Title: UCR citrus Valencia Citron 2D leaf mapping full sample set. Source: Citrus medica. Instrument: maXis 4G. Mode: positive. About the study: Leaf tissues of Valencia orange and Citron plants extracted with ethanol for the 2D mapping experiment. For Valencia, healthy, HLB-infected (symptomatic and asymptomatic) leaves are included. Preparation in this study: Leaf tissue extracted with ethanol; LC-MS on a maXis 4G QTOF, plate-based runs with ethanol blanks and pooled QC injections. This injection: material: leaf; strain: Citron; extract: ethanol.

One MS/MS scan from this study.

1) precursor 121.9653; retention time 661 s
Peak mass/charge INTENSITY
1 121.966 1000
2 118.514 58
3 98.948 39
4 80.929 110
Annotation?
Reads as inorganic or metal-containing ion. A better scan would help confirm this. Estimated probability 0.72.
